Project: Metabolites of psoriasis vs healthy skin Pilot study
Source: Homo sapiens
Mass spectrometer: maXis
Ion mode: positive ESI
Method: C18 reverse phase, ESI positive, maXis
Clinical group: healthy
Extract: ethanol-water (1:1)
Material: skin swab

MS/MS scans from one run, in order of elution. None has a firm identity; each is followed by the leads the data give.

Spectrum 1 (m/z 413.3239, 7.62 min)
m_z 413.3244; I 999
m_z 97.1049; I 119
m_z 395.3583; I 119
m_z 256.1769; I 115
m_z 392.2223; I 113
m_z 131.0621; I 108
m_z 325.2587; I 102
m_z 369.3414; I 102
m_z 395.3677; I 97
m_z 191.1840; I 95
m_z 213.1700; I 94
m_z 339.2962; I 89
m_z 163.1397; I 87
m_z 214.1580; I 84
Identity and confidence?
Tentative composition C22H46NaO5+. Another ion of the same compound would help confirm this.

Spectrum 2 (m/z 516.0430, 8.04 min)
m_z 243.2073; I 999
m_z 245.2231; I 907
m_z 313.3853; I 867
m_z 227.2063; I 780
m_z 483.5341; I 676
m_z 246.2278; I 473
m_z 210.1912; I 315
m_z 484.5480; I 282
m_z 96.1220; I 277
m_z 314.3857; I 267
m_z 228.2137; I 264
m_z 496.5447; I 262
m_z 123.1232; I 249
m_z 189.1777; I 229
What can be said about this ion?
No formula scored well. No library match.

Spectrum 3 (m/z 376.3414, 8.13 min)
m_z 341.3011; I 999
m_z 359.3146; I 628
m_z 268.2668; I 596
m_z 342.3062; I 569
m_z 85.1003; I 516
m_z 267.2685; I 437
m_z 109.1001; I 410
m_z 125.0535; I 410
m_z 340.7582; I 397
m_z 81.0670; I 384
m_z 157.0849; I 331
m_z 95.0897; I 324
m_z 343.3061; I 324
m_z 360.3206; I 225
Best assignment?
Tentative composition C21H46NO4+. This scan alone may not settle the call.

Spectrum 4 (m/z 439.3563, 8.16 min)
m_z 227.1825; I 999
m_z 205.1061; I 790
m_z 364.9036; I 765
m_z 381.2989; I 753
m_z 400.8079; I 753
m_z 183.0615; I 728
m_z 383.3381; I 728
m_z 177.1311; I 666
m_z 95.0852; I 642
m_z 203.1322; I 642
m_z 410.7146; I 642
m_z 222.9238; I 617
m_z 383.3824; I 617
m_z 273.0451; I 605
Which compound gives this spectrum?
Tentative composition C30H47O2+. This scan alone may not settle the call. Much of the strong signal is not assigned to this ion.

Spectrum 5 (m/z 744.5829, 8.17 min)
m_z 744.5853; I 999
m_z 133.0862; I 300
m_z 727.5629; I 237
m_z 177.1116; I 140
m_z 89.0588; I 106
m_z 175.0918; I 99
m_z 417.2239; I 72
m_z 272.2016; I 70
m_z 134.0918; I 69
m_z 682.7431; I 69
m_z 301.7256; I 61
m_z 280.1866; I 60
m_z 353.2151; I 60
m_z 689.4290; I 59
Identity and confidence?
Tentative composition C38H82NO12+.

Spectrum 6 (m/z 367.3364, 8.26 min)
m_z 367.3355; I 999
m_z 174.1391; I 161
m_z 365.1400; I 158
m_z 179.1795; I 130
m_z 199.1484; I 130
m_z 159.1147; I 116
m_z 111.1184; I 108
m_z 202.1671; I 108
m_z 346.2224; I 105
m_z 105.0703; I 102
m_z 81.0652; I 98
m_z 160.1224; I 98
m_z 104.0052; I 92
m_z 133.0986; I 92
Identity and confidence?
Tentative composition C27H43+. This scan alone may not settle the call.

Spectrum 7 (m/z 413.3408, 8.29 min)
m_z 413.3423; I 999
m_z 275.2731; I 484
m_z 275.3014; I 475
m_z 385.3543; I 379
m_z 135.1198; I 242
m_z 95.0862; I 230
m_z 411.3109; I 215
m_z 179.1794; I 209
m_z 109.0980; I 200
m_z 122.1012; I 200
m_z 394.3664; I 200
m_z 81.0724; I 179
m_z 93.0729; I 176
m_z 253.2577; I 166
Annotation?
Tentative composition C28H45O2+. Much of the strong signal is not assigned to this ion.

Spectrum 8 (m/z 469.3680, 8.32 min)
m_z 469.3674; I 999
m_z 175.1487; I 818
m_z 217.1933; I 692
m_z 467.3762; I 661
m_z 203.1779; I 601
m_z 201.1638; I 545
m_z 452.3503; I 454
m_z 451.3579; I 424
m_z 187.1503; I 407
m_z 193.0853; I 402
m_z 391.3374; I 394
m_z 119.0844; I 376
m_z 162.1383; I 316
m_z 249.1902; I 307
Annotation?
The ion is C31H49O3+.

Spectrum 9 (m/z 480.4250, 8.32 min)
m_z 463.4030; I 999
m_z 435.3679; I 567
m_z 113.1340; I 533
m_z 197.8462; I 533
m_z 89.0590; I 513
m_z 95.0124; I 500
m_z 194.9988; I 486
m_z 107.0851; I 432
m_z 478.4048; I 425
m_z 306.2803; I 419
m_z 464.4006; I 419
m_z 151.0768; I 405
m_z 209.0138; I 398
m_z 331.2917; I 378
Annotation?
Tentative composition C26H58NO6+. This scan alone may not settle the call. Much of the strong signal is not assigned to this ion.

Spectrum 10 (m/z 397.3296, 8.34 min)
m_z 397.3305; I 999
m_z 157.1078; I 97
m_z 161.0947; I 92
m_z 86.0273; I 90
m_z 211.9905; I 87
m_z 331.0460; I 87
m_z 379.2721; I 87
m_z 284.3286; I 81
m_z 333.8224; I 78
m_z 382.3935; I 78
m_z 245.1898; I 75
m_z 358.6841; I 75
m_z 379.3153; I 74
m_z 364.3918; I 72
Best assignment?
Low-mass fragments fit 157.1078 C6H13N4O+. No formula scored well. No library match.

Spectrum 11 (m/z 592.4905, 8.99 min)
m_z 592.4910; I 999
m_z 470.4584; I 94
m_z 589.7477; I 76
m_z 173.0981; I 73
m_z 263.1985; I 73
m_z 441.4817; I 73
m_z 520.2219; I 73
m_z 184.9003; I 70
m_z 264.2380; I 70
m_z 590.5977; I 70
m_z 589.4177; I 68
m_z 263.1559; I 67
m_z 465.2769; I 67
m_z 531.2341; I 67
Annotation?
Tentative composition C34H67NNaO5+. Another ion of the same compound would help confirm this.

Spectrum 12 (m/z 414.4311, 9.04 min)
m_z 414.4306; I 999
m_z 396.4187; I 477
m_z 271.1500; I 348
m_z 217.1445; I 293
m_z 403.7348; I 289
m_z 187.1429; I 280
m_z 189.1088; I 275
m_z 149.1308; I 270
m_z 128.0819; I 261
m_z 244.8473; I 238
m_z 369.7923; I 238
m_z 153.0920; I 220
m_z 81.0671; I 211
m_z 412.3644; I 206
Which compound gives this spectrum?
Tentative composition C26H56NO2+.

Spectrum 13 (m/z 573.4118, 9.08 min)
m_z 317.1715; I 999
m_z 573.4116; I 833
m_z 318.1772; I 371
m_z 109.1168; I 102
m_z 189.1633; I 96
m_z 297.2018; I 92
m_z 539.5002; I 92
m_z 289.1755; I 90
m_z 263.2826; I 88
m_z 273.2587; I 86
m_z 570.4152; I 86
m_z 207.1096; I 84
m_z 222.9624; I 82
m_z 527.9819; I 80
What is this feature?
Ranked ion formulas (unconfirmed): C30H57N2O8+, score 0.16. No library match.

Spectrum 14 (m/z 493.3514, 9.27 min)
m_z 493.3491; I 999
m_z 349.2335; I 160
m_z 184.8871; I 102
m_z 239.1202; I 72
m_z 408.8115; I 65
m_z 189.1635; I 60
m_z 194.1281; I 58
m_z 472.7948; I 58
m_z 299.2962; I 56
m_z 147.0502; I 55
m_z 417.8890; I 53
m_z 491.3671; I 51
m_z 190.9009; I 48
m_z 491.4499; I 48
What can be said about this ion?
Tentative composition C27H50NaO6+.

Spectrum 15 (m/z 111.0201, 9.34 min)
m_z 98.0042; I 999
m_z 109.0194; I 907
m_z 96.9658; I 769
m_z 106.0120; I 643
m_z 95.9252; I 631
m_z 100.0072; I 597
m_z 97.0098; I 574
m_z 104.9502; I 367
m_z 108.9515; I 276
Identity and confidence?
Tentative composition C2H8O3P+. This scan alone may not settle the call. Much of the strong signal is not assigned to this ion.

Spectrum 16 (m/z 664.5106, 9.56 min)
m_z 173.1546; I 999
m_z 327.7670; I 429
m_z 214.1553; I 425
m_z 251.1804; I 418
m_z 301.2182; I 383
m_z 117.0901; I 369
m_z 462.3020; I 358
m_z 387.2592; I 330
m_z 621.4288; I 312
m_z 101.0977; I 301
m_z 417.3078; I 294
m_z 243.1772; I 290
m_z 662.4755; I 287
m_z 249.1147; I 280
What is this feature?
No formula scored well. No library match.

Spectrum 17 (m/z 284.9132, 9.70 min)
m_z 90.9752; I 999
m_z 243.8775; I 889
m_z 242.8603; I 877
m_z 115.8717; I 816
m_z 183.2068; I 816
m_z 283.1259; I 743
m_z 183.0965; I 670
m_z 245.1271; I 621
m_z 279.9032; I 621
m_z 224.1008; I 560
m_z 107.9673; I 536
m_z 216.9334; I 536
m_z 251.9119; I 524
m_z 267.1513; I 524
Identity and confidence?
Likely inorganic or metal-containing ion.

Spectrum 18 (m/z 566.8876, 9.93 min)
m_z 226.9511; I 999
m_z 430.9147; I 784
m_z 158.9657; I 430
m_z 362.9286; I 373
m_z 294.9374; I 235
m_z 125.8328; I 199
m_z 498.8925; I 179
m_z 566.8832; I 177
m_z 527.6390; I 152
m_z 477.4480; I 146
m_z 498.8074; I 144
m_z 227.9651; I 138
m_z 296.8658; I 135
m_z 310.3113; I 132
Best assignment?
Likely inorganic or metal-containing ion.

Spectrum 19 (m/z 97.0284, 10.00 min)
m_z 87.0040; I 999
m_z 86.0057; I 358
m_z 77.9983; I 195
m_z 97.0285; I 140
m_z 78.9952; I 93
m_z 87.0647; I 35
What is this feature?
Tentative composition C5H5O2+. This spectrum alone may not be enough to confirm it. Much of the strong signal is not assigned to this ion.
